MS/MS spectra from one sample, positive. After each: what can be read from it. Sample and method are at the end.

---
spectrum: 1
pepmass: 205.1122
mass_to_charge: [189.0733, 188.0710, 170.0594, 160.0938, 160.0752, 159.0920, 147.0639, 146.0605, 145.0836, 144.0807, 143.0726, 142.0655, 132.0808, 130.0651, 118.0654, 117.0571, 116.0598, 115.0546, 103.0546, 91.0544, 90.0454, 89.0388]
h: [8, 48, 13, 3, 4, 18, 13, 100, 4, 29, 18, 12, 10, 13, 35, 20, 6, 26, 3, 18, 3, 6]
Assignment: Likely calcium adduct ion: CaC6H19N3O2+. (p = 0.71). It comes off at 370 s.

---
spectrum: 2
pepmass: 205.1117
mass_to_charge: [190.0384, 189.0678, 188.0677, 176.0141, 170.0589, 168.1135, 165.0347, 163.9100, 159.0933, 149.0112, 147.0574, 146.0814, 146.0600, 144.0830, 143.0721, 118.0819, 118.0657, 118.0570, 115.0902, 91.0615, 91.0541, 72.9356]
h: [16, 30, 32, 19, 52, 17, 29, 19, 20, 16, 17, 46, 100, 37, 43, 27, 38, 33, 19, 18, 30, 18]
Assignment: Likely calcium adduct ion: CaC6H19N3O2+. This scan alone may not settle the call. (p = 0.68). It comes off at 377 s.

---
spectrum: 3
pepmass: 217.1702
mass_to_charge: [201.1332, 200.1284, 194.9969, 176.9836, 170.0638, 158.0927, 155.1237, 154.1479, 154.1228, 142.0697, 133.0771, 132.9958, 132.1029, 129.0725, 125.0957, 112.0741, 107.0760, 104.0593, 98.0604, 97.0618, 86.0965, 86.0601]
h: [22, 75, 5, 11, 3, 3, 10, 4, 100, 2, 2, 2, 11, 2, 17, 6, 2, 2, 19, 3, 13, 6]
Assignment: Fragments with one fitting formula: 86.0965 C5H12N+. No formula scored well. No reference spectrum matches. It comes off at 379 s.

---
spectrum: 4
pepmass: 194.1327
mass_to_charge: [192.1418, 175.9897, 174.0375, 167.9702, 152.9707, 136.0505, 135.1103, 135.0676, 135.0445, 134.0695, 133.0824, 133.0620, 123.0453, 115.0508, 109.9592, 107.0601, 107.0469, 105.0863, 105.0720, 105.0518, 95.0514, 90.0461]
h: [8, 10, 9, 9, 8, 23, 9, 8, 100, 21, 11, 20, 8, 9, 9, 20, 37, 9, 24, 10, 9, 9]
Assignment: Best ion formula, uncertain: C10H16N3O+. The call may need more than this one scan. It comes off at 425 s.

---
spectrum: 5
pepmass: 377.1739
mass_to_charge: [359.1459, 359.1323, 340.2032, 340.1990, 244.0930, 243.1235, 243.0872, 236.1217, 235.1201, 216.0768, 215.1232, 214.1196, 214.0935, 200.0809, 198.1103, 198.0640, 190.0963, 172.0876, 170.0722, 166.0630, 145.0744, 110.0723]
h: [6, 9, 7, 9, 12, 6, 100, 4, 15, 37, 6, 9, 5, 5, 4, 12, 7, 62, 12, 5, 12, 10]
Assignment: Ranked ion formulas (unconfirmed): C19H25N2O6+ (82% of fragment height). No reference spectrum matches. It comes off at 434 s.

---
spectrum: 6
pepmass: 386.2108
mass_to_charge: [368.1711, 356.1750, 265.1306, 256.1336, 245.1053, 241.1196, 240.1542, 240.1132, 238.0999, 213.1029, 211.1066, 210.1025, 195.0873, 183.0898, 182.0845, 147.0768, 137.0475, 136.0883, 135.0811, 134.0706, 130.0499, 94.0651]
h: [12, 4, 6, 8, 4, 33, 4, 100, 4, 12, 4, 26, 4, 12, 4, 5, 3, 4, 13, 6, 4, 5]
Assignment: Ranked ion formulas (unconfirmed): C21H28N3O4+ (97% of fragment height). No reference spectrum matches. It comes off at 440 s.

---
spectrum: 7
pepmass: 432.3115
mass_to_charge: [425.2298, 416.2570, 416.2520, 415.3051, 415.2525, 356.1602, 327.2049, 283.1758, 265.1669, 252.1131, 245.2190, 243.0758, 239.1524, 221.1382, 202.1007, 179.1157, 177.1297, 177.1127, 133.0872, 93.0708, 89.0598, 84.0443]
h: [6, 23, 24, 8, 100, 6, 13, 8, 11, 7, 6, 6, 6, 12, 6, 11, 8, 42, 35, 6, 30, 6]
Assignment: Fragments with one fitting formula: 93.0708 C7H9+, 89.0598 C4H9O2+. No formula scored well. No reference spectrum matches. It comes off at 445 s.

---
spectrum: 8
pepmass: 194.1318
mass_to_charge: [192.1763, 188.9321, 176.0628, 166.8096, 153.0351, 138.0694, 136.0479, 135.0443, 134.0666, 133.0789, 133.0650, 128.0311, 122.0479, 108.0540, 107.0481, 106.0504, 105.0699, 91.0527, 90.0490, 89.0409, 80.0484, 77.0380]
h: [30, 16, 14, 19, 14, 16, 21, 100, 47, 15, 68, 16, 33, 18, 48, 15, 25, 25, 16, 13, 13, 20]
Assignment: Best ion formula, uncertain: C10H16N3O+. The call may need more than this one scan. Some main peaks are unassigned, so the spectrum may be mixed. It comes off at 456 s.

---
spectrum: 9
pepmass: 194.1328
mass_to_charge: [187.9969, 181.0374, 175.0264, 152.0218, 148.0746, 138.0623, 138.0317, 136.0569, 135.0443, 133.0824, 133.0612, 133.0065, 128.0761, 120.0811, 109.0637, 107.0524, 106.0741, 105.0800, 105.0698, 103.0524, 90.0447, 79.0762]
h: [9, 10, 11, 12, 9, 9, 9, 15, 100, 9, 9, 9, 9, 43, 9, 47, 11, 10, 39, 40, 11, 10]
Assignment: Best ion formula, uncertain: C10H16N3O+. The call may need more than this one scan. Some main peaks are unassigned, so the spectrum may be mixed. It comes off at 472 s.

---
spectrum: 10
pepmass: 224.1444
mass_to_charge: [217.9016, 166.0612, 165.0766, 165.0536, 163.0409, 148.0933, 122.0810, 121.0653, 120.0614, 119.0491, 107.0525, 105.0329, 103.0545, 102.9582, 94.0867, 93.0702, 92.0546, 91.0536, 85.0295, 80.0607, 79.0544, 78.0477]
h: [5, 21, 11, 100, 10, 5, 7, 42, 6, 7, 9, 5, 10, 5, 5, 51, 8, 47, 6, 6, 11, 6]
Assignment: No formula scored well. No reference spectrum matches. It comes off at 474 s.

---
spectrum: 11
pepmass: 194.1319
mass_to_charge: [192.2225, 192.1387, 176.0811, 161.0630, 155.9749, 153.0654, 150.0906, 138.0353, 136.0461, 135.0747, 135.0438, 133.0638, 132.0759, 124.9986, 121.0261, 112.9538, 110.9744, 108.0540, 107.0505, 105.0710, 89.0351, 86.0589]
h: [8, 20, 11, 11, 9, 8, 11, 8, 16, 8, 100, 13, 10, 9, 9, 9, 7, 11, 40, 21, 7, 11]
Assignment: Best ion formula, uncertain: C10H16N3O+. The call may need more than this one scan. It comes off at 475 s.

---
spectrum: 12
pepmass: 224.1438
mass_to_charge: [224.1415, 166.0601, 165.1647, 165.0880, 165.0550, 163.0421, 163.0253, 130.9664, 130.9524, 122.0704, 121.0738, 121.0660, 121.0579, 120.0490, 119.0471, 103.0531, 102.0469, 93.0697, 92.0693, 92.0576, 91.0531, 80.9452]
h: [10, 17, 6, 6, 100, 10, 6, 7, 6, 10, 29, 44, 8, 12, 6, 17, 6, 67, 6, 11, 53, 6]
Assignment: Fragments with one fitting formula: 92.0693 C3H10NO2+. No formula scored well. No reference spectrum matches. It comes off at 479 s.

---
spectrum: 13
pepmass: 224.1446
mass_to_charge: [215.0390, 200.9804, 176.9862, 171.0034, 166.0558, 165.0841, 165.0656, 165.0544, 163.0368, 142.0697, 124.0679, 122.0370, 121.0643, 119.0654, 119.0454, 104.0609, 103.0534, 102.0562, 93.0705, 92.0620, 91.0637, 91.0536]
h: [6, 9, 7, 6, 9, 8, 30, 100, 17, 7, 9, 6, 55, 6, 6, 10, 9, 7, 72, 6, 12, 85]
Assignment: Fragments with one fitting formula: 93.0705 C7H9+. No formula scored well. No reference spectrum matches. It comes off at 482 s.

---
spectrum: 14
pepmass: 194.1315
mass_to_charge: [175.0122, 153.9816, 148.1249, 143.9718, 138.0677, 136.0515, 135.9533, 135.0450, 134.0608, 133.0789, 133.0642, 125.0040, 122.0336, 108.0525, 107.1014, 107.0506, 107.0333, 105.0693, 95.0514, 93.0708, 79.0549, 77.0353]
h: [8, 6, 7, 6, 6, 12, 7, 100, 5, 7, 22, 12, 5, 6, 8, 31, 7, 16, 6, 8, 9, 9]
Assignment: Best ion formula, uncertain: C10H16N3O+. The call may need more than this one scan. Some main peaks are unassigned, so the spectrum may be mixed. It comes off at 483 s.

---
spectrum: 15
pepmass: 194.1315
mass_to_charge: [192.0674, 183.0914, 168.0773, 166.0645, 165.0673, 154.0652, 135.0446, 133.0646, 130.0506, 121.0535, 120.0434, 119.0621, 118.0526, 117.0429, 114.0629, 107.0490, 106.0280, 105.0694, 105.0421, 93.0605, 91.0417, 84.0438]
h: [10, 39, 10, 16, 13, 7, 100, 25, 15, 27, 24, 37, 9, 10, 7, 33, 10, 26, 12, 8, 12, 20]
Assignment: Best ion formula, uncertain: C10H16N3O+. The call may need more than this one scan. (p = 0.52). It comes off at 489 s.
Fragment ions: 84.0438: C4H6NO+ | 105.0694: C8H9+ loss of C2H7N3O | 106.0280: C6H4NO+ loss of C4H12N2 | 107.0490: C7H7O+ loss of C3H9N3 | 119.0621: C7H7N2+ loss of C3H9NO | 120.0434: C7H6NO+ loss of C3H10N2 | 133.0646: C9H9O+ loss of CH7N3
Ranked candidates for C10H15N3O [M+H]+: Guanoxyfen, N=C(N)NCCCOc1ccccc1: 0.20 | N-[2-(1H-imidazol-5-yl)ethyl]-3-methylbut-2-enamide, CC(C)=CC(=O)NCCc1cnc[nH]1: 0.05 | other: 0.75

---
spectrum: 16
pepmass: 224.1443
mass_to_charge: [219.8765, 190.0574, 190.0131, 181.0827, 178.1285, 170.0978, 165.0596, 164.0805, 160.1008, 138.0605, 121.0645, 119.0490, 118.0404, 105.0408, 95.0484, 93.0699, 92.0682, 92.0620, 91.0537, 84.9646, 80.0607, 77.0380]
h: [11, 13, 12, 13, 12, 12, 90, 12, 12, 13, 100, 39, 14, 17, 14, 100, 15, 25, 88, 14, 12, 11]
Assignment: No formula scored well. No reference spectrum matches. It comes off at 499 s.

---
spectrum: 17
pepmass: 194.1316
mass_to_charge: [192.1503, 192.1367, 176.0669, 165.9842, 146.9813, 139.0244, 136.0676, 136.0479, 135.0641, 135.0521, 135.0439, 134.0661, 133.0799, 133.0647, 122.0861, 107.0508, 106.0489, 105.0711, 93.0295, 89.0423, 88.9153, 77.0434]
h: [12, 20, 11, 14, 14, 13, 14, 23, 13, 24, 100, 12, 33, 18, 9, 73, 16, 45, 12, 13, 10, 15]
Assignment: Best ion formula, uncertain: C10H16N3O+. The call may need more than this one scan. It comes off at 500 s.

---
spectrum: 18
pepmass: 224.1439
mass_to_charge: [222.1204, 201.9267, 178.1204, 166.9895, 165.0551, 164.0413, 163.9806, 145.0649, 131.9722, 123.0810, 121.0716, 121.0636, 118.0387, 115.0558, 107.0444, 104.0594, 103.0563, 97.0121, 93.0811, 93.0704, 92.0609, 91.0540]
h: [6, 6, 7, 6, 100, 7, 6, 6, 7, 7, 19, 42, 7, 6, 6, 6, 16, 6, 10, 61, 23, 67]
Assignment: Ranked ion formulas (unconfirmed): C11H18N3O2+ (60% of fragment height). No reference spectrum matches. It comes off at 502 s.

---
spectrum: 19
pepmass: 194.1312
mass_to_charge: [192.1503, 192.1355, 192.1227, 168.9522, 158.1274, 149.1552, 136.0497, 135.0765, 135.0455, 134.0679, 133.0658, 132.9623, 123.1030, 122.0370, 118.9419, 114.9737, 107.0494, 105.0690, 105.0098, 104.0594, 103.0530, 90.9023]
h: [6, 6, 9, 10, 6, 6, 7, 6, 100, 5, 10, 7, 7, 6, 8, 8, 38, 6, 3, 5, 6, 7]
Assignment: Ranked ion formulas (unconfirmed): C8H21NO2P+ (46% of fragment height). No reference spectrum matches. It comes off at 506 s.

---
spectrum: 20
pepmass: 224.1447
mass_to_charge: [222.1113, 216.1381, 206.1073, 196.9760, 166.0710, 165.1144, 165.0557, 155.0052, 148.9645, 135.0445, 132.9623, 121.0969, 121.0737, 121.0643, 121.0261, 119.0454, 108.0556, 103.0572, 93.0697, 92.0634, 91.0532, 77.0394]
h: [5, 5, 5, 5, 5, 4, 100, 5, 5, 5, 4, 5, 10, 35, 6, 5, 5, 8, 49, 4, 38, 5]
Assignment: Ranked ion formulas (unconfirmed): C16H18N+ (42% of fragment height). If right, neutral C16H17N, [M+H]+. Assuming C16H18N+: main product ions: 93.0697 C7H9+, 91.0532 C7H7+, 77.0394 C6H5+. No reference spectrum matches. It comes off at 507 s.

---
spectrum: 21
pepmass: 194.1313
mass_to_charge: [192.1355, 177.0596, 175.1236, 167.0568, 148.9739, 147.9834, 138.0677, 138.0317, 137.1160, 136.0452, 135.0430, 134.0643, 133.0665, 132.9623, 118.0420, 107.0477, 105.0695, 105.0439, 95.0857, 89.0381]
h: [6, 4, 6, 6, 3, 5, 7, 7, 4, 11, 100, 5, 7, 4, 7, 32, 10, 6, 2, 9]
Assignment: Ranked ion formulas (unconfirmed): C10H16N3O+ (57% of fragment height); C8H21NO2P+ (48% of fragment height). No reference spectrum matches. It comes off at 508 s.

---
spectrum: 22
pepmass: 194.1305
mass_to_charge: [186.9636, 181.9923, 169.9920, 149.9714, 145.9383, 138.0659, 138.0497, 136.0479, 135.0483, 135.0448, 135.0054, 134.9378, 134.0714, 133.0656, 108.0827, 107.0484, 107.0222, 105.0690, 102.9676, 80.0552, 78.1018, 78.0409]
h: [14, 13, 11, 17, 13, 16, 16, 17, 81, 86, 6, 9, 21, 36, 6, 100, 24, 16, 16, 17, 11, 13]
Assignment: The ion is C10H16N3O+. This scan alone may not settle the call. It comes off at 513 s.
